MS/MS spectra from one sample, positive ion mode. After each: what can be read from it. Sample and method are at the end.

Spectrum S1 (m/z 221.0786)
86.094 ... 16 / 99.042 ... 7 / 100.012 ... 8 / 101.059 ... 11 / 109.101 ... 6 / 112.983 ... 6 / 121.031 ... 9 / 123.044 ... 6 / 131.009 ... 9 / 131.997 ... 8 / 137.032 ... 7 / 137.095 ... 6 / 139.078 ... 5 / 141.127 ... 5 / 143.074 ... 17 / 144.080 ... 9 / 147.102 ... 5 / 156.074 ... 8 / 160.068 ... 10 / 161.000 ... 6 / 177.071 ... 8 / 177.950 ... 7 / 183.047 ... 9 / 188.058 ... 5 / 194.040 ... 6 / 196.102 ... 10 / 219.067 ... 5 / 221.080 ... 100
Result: Best ion formula, uncertain: C10H14NaO4+. This scan alone may not settle the call. Retention 107 s.

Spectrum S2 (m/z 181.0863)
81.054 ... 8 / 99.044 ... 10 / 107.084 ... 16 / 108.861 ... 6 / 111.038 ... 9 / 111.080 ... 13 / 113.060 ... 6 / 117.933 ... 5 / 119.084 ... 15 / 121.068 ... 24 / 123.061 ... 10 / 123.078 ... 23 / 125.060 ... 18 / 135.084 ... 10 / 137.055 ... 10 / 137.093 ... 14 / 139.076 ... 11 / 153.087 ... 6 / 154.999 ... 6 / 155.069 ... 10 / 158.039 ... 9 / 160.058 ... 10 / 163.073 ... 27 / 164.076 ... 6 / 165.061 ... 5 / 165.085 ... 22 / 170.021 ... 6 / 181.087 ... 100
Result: The ion is C10H13O3+. Retention 107 s.

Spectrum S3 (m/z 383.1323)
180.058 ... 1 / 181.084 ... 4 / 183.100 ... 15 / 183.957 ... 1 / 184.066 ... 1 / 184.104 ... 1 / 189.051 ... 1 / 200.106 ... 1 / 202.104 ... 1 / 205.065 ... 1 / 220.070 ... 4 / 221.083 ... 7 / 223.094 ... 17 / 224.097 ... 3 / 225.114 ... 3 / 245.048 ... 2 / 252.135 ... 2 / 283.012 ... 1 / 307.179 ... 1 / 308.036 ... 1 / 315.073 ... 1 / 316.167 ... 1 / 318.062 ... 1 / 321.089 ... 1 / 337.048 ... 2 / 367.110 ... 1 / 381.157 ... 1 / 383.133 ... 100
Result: Best ion formula, uncertain: C16H24NaO9+. This scan alone may not settle the call. Retention 89 s.
Peak formulas, by exact mass: 383.133 C16H24NaO9+ (precursor) | 223.094 C10H16NaO4+ | 205.065 C15H9O+ | 183.100 C8H16NaO3+ | 181.084 C8H14NaO3+
Candidates for C16H24O9 [M+Na]+, with the chance of each: Deoxyloganic acid (Not validated), CC1CCC2C(C(=O)O)=COC(OC3OC(CO)C(O)C(O)C3O)C12, p=0.10 | other, p=0.90

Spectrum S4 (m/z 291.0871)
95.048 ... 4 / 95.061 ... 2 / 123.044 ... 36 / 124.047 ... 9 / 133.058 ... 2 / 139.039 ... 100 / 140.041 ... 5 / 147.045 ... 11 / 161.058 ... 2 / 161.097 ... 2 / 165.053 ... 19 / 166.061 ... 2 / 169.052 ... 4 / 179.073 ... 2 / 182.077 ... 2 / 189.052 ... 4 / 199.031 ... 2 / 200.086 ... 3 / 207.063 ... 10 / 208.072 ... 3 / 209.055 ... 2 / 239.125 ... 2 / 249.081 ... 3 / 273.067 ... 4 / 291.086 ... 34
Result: C15H15O6+; most likely C15H14O6 as [M+H]+. No structure assigned. This scan alone may not settle the call. Retention 93 s.
Peak formulas, by exact mass: 291.086 C15H15O6+ (precursor) | 139.039 C7H7O3+ | 123.044 C7H7O2+
Candidates for C15H14O6 [M+H]+, with the chance of each: epicatechin, Oc1cc(O)c2c(c1)OC(c1ccc(O)c(O)c1)C(O)C2, p=0.32 | 2-(2,3-dihydroxyphenyl)-3,4-dihydro-2H-chromene-3,5,7-triol, Oc1cc(O)c2c(c1)OC(c1cccc(O)c1O)C(O)C2, p=0.06 | 3`,4,4`,5,7-Pentahydroxyflavan, Oc1cc(O)c2c(c1)OC(c1ccc(O)c(O)c1)CC2O, p=0.04 | other, p=0.58

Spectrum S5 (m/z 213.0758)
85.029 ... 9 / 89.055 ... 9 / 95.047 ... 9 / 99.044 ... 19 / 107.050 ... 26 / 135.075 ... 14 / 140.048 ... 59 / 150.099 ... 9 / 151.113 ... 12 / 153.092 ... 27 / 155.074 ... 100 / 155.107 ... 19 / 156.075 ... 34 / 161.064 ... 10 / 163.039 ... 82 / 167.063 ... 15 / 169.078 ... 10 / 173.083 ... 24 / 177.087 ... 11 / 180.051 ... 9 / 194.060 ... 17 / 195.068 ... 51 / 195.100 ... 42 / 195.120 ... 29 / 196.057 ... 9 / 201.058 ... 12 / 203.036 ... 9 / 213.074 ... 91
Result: Small ions: 173.083 C9H9N4+, 99.044 C5H7O2+, 85.029 C4H5O2+. Retention 106 s.

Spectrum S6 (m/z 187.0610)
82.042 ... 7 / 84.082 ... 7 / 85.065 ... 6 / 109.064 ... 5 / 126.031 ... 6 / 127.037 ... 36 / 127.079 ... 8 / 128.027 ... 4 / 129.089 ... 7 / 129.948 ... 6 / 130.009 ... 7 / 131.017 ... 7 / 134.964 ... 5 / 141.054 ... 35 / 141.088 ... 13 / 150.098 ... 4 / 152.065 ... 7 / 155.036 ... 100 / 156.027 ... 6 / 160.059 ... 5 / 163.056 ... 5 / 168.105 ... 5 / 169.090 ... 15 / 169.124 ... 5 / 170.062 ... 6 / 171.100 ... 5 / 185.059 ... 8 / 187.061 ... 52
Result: Best ion formula, uncertain: C8H11O5+. This scan alone may not settle the call. Much of the strong signal is not assigned to this ion. Retention 97 s.

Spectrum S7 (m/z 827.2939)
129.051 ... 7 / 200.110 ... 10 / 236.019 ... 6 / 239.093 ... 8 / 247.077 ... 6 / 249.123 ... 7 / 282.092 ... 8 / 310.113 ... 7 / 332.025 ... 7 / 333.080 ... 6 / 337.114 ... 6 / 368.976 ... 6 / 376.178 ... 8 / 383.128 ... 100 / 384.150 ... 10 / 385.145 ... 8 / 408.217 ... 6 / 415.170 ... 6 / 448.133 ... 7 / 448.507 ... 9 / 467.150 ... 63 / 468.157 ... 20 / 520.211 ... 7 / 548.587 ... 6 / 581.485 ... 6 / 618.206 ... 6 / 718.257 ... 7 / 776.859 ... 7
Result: Best ion formula, uncertain: C39H43N10O9S+. Retention 88 s.

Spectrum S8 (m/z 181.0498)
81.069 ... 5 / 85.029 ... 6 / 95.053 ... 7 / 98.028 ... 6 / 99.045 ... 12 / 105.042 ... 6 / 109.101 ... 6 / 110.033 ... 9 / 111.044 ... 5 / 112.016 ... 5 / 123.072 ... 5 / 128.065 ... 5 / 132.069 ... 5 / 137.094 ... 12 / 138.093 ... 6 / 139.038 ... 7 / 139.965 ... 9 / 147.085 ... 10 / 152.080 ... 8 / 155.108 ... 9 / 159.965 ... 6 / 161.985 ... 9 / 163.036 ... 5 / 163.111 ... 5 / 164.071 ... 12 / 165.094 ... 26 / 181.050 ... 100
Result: Best ion formula, uncertain: C9H9O4+. Retention 99 s.

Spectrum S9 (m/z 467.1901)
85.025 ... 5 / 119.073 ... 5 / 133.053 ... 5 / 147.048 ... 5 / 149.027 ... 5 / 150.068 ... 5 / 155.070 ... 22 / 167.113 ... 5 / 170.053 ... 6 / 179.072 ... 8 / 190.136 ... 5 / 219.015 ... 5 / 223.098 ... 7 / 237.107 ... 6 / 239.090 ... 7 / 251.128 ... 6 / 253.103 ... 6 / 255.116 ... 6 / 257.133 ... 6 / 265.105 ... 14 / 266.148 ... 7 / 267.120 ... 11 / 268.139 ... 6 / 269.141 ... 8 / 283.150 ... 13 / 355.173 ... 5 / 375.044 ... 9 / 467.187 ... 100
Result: Best ion formula, uncertain: C21H32NaO10+. This ion alone may not settle the call. Retention 98 s.

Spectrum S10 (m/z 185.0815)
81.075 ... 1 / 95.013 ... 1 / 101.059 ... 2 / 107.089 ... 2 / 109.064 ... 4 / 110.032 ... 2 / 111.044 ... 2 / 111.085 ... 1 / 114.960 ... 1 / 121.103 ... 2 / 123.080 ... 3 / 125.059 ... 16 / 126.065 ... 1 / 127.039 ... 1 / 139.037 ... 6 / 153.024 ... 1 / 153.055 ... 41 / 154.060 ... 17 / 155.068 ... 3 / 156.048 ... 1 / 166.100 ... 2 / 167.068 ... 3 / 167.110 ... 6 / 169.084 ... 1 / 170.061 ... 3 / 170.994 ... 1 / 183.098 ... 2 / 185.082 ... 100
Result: [M+H]+ of C9H12O4; probably 3,4,5-Trimethoxyphenol, COc1cc(O)cc(OC)c1OC or a near isomer. This scan alone may not settle the call. Retention 108 s.
Peak formulas, by exact mass: 185.082 C9H13O4+ (precursor) | 153.055 C8H9O3+ loss of CH4O | 125.059 C7H9O2+ loss of C2H4O2 | 123.080 C8H11O+ loss of CH2O3 | 111.044 C6H7O2+ loss of C3H6O2
Candidates for C9H12O4 [M+H]+, with the chance of each: 3,4,5-Trimethoxyphenol, COc1cc(O)cc(OC)c1OC, p=0.21 | 2,4,5-trimethoxyphenol, COc1cc(OC)c(OC)cc1O, p=0.05 | 2,3,5-trimethoxyphenol, COc1cc(O)c(OC)c(OC)c1, p=0.04 | other, p=0.70

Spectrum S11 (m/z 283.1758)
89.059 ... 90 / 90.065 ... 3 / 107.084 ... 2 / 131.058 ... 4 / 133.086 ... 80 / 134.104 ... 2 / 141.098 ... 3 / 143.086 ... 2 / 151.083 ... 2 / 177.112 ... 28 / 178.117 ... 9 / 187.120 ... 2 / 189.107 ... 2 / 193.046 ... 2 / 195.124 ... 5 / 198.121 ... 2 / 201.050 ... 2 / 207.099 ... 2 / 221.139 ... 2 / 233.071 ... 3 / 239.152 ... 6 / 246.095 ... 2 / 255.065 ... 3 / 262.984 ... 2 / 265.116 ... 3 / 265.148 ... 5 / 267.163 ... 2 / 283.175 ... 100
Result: [M+H]+ of C12H26O7; best candidate, uncertain: Hexaethylene glycol, OCCOCCOCCOCCOCCOCCO. This scan alone may not settle the call. Retention 102 s.
Peak formulas, by exact mass: 283.175 C12H27O7+ (precursor) | 177.112 C8H17O4+ | 133.086 C6H13O3+ | 89.059 C4H9O2+
Candidates for C12H26O7 [M+H]+, with the chance of each: Hexaethylene glycol, OCCOCCOCCOCCOCCOCCO, p=0.57 | other, p=0.43

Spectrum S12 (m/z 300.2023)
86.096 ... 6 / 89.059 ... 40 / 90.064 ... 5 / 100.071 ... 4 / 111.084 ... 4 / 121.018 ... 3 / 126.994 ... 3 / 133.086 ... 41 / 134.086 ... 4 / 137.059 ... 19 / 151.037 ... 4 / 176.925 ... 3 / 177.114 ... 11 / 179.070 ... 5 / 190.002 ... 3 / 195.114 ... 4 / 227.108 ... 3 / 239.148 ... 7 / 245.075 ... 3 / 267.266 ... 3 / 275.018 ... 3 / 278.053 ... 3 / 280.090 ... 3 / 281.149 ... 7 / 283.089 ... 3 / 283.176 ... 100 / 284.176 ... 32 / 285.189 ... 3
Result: [M+NH4]+ of C12H26O7, probably Hexaethylene glycol, OCCOCCOCCOCCOCCOCCO. Retention 100 s.
Peak formulas, by exact mass: 283.176 C12H27O7+ loss of NH3 | 239.148 C10H23O6+ from *OCCOCCOCCOCCOCCO | 137.059 C8H9O2+ | 133.086 C6H13O3+ from *CCOCCOCCO | 89.059 C4H9O2+ from *CCOCCO
Candidates for C12H26O7 [M+NH4]+, with the chance of each: Hexaethylene glycol, OCCOCCOCCOCCOCCOCCO, p=0.90 | other, p=0.10

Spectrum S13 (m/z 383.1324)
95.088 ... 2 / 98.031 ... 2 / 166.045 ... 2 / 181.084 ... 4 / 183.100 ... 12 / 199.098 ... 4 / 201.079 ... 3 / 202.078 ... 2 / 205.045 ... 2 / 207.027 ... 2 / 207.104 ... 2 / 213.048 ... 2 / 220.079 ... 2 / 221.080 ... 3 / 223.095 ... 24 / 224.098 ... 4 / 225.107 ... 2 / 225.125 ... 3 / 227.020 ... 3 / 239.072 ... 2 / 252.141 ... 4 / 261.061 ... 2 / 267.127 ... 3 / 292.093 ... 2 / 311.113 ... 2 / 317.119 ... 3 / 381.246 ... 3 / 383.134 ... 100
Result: Best ion formula, uncertain: C16H24NaO9+. This scan alone may not settle the call. Retention 90 s.
Peak formulas, by exact mass: 383.134 C16H24NaO9+ (precursor) | 311.113 C15H19O7+ loss of CH5NaO2 | 292.093 C13H17NaO6+• | 261.061 C10H13O8+ | 225.125 C14H18NaO+ | 223.095 C10H16NaO4+ | 207.027 C8H8NaO5+ | 183.100 C8H16NaO3+ | 181.084 C8H14NaO3+
Candidates for C16H24O9 [M+Na]+, with the chance of each: Deoxyloganic acid (Not validated), CC1CCC2C(C(=O)O)=COC(OC3OC(CO)C(O)C(O)C3O)C12, p=0.10 | other, p=0.90

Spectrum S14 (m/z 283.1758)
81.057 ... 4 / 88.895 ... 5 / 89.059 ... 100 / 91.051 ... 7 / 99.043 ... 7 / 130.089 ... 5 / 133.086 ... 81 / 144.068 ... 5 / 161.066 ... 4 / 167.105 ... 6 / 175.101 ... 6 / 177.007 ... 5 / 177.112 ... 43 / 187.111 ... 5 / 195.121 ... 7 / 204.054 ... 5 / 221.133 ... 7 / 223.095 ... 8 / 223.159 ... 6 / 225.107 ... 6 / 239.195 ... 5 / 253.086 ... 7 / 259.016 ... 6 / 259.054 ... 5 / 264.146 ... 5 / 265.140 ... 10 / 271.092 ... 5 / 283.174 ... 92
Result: [M+H]+ of C12H26O7; best candidate, uncertain: Hexaethylene glycol, OCCOCCOCCOCCOCCOCCO. Retention 101 s.
Peak formulas, by exact mass: 283.174 C12H27O7+ (precursor) | 177.112 C8H17O4+ | 133.086 C6H13O3+ | 89.059 C4H9O2+
Candidates for C12H26O7 [M+H]+, with the chance of each: Hexaethylene glycol, OCCOCCOCCOCCOCCOCCO, p=0.58 | other, p=0.42

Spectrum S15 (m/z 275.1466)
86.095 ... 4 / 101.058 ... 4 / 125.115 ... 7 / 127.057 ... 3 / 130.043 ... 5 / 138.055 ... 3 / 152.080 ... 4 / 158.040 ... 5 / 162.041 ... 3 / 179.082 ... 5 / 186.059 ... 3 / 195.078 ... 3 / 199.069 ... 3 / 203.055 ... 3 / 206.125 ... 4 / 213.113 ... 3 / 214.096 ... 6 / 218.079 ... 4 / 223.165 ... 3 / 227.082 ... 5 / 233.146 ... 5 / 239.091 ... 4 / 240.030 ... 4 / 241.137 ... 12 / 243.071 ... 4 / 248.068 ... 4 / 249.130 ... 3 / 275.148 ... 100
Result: Small ions: 138.055 C7H8NO2+. Retention 107 s.

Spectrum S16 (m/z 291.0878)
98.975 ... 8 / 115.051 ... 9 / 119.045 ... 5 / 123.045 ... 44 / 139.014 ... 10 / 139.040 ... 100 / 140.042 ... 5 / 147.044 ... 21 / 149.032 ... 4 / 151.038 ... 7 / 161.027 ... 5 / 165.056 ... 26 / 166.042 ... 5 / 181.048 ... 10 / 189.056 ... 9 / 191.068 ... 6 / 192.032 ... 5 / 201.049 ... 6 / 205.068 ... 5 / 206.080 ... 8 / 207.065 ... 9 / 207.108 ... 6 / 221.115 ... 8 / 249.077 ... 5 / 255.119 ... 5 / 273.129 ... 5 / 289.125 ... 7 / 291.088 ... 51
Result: C15H15O6+; most likely C15H14O6 as [M+H]+. No structure assigned. This scan alone may not settle the call. Retention 92 s.
Peak formulas, by exact mass: 291.088 C15H15O6+ (precursor) | 249.077 C13H13O5+ loss of C2H2O | 207.065 C11H11O4+ loss of C4H4O2 | 189.056 C11H9O3+ | 151.038 C8H7O3+ | 147.044 C9H7O2+ | 139.040 C7H7O3+ | 123.045 C7H7O2+
Candidates for C15H14O6 [M+H]+, with the chance of each: epicatechin, Oc1cc(O)c2c(c1)OC(c1ccc(O)c(O)c1)C(O)C2, p=0.32 | 3`,4,4`,5,7-Pentahydroxyflavan, Oc1cc(O)c2c(c1)OC(c1ccc(O)c(O)c1)CC2O, p=0.05 | other, p=0.63

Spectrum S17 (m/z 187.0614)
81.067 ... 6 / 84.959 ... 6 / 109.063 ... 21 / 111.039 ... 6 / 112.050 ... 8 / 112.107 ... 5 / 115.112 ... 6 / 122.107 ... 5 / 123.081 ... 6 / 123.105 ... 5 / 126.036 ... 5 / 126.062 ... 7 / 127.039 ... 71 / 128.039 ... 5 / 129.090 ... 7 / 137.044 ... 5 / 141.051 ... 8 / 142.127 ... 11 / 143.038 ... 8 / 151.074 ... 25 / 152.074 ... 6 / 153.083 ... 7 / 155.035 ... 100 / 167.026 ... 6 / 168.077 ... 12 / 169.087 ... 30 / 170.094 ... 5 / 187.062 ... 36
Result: Precursor loses CH4O to 155.035. Small ions: 155.035 C7H7O4+. Retention 95 s.

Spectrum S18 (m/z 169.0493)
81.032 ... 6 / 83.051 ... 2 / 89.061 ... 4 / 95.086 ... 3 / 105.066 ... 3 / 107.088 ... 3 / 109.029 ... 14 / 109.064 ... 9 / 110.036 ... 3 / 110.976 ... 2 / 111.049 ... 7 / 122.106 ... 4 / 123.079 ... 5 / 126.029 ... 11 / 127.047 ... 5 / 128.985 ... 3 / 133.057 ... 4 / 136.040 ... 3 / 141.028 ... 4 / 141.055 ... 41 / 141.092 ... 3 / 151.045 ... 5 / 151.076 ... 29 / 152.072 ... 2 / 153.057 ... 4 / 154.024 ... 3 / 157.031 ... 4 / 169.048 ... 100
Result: Precursor loses CO to 141.055, C2H4O2 to 109.029. Small ions: 141.055 C7H9O3+, 105.066 C3H9N2O2+. Retention 88 s.

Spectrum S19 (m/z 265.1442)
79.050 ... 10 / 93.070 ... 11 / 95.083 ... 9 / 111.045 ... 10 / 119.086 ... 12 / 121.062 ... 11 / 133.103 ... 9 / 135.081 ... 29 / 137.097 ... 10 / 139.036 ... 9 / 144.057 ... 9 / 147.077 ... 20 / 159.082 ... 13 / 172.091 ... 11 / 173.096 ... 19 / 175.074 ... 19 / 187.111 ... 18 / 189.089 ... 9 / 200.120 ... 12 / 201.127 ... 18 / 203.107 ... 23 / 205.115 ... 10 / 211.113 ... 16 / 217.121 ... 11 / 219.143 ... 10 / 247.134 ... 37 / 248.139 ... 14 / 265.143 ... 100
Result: The ion is C15H21O4+. Retention 100 s.
